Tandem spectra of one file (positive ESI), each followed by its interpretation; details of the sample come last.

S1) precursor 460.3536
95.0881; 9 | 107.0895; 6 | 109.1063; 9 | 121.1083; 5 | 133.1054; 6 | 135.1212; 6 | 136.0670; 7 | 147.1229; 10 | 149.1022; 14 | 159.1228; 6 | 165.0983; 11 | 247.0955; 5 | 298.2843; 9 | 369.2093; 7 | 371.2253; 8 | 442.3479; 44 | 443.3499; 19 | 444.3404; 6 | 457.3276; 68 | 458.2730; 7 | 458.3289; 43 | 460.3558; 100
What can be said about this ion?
Losses from the precursor: H2O to 442.3479. Small ions: 95.0881 C7H11+. No formula scored well. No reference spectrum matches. Retention time: 5.8 min.

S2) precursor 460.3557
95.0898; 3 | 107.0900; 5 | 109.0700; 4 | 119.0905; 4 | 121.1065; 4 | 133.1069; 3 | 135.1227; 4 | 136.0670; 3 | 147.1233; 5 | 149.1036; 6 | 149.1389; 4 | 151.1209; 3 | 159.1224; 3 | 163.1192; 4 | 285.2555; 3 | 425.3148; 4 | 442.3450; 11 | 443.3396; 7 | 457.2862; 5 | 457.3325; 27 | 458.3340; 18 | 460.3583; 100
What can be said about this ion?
Losses from the precursor: H2O to 442.3450. No formula scored well. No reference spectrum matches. Retention time: 5.9 min.

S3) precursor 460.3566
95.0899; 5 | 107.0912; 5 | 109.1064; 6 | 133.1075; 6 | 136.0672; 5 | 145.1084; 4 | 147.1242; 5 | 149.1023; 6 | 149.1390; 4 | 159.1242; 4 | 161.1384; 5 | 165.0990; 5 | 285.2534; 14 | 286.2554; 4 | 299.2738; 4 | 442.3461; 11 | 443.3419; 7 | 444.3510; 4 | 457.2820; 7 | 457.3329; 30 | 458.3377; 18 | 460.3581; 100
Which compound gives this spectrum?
Losses from the precursor: H2O to 442.3461. No formula scored well. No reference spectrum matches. Retention time: 5.9 min.

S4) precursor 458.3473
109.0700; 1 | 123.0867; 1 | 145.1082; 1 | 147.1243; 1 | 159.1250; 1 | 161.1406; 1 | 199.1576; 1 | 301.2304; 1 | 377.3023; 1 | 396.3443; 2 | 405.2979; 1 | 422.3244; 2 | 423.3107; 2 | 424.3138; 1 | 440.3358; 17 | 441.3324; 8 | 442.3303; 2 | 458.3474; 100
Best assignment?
Losses from the precursor: H2O + NH3 to 423.3107. Small ions: 161.1406 C6H17N4O+. No formula scored well. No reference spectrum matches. Retention time: 6.0 min.

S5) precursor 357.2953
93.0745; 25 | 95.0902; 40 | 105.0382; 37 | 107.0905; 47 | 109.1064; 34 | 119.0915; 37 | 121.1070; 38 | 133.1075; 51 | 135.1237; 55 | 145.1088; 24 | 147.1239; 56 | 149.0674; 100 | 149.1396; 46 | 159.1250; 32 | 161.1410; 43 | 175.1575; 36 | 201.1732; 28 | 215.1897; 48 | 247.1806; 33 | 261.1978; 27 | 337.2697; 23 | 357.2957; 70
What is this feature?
Small ions: 161.1410 C6H17N4O+, 149.1396 C5H17N4O+. No formula scored well. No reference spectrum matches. Retention time: 6.0 min.

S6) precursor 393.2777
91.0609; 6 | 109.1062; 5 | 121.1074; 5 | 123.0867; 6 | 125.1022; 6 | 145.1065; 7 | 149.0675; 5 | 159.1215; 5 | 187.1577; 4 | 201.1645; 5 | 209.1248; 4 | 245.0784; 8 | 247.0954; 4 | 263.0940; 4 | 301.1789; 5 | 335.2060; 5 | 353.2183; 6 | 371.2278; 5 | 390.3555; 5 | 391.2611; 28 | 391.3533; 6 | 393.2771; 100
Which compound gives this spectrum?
No formula scored well. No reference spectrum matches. Retention time: 6.1 min.

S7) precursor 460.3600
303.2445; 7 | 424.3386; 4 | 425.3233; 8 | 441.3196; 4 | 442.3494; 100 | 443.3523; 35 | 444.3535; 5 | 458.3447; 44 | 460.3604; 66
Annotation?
Losses from the precursor: H2O to 442.3494. Formula candidates: C25H51NO4P+ (score 0.51, explains 69%). Top candidate: [M+H]+ of C25H50NO4P. Under C25H51NO4P+: assigned ions: 442.3494 C25H49NO3P+, 425.3233 C25H46O3P+. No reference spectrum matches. Retention time: 6.1 min.

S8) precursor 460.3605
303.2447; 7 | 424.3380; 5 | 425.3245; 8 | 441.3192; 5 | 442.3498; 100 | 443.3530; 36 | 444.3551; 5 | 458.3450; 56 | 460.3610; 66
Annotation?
Losses from the precursor: H2O to 442.3498. Formula candidates: C25H51NO4P+ (score 0.43, explains 70%). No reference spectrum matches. Retention time: 6.2 min.

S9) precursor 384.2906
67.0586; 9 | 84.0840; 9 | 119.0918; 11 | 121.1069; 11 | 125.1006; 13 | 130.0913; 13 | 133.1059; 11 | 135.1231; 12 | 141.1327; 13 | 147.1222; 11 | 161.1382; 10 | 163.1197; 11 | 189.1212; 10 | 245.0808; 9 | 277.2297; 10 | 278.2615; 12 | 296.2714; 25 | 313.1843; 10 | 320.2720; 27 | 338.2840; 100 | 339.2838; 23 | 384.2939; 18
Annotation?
Formula candidates: C20H38N3O4+ (score 0.10, explains 40%). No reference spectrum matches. Retention time: 6.3 min.

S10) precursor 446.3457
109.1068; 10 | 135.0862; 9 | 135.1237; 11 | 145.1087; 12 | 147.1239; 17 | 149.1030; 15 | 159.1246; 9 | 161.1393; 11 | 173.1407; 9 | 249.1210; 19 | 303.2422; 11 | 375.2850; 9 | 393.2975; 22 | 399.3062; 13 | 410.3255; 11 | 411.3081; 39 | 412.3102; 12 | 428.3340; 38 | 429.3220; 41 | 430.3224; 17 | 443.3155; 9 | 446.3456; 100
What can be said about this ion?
Losses from the precursor: NH3 to 429.3220, H2O + NH3 to 411.3081, 2 H2O to 410.3255. No formula scored well. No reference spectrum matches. Retention time: 6.5 min.

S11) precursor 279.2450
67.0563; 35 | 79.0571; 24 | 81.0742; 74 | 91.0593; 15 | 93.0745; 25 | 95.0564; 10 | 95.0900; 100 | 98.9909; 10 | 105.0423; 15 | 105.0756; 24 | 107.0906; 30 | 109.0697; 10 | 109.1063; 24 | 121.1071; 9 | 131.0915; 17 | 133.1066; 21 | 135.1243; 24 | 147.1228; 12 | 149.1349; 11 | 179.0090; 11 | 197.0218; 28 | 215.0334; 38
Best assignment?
Small ions: 149.1349 C11H17+, 67.0563 C5H7+. No formula scored well. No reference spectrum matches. Retention time: 6.5 min.

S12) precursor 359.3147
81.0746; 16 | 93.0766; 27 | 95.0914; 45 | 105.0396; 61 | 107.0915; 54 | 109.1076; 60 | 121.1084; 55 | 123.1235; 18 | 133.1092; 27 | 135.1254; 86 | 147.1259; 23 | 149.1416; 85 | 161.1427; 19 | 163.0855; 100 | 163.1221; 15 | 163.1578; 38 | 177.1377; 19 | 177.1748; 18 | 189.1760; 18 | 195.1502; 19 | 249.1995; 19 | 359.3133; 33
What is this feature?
Small ions: 163.1578 C6H19N4O+, 161.1427 C6H17N4O+, 149.1416 C5H17N4O+, 147.1259 C5H15N4O+. Formula candidates: C17H39N6O2+ (score 0.22, explains 62%). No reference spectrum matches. Retention time: 6.9 min.

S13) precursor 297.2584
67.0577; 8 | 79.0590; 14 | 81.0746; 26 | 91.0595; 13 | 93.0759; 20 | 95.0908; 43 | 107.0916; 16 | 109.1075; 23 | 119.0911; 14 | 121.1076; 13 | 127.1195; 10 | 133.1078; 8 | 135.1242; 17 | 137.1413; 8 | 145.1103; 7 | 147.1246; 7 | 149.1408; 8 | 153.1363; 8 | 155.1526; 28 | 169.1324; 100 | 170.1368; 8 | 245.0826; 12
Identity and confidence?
No formula scored well. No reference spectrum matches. Retention time: 7.0 min.

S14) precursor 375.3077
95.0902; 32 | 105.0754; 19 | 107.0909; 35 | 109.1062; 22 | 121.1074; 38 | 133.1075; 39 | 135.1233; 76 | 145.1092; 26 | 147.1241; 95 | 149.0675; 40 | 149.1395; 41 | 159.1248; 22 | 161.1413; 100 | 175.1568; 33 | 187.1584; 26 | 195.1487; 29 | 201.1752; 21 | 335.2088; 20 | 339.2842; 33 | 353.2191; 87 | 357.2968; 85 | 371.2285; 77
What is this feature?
Losses from the precursor: H2O to 357.2968. Small ions: 161.1413 C6H17N4O+, 149.1395 C5H17N4O+. No formula scored well. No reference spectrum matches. Retention time: 7.1 min.

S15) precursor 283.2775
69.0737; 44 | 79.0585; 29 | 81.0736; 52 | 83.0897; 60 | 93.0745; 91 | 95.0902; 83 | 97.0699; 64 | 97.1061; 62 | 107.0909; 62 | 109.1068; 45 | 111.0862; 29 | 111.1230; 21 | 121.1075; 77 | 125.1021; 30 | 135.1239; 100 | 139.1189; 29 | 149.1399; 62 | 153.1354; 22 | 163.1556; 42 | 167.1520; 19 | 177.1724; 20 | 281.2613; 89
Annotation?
No formula scored well. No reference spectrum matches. Retention time: 7.1 min.

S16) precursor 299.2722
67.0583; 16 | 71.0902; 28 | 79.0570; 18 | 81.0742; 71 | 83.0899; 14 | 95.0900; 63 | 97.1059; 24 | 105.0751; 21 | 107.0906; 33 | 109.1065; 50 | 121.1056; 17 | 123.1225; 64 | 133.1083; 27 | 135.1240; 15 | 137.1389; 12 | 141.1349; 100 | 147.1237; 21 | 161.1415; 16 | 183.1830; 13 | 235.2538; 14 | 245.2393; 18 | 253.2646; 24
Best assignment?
No formula scored well. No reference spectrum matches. Retention time: 7.3 min.

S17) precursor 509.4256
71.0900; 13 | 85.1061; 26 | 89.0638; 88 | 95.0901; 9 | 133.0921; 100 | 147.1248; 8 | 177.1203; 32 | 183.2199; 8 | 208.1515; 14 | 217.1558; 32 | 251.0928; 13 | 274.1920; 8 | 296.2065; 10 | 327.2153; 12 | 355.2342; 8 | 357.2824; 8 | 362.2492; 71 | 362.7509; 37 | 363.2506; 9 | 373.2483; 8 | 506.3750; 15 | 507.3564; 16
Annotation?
Small ions: 147.1248 C5H15N4O+. No formula scored well. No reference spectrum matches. Retention time: 7.4 min.

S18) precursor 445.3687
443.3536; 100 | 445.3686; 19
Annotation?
Tentative composition C29H49O3+. Another ion of the same compound would help confirm this. Retention time: 7.4 min.

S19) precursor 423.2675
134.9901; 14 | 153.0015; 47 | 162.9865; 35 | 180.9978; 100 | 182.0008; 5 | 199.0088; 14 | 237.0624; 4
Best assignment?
Formula candidates: C23H39N2O3S+ (score 0.23, explains 89%). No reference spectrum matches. Retention time: 7.4 min.

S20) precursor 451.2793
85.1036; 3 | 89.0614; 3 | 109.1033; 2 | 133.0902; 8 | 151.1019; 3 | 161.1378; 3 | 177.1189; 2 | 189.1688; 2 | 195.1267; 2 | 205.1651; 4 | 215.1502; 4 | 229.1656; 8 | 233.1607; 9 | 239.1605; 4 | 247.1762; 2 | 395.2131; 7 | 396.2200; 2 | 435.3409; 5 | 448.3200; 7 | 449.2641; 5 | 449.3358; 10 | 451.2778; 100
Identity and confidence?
Small ions: 109.1033 C8H13+, 89.0614 C4H9O2+, 85.1036 C6H13+. Possible markers: 89.0614 (polyethylene glycol unit). No formula scored well. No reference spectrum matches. Retention time: 7.8 min.

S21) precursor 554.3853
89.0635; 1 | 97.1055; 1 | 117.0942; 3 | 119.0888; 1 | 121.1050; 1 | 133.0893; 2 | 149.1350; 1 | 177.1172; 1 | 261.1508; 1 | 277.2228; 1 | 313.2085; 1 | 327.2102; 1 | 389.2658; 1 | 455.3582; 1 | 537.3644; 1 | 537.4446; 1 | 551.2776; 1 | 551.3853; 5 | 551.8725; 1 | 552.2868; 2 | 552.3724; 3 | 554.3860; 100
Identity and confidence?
Losses from the precursor: NH3 to 537.3644. Small ions: 149.1350 C11H17+. No formula scored well. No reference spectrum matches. Retention time: 7.9 min.

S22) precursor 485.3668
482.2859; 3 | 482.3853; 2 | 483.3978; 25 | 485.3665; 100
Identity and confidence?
Tentative composition C29H50NaO4+. Another ion of the same compound would help confirm this. Retention time: 8.3 min.

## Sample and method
Source: Homo sapiens
Instrument: impact
Clinical group: type 1 diabetes
Extract: methanol-water (1:1)
Method: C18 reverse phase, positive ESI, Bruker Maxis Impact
Material: feces
Title: SEED Grants - - Fecal
Tags: GNPS, SEED Grants, Metabolomics, Fecal
MassIVE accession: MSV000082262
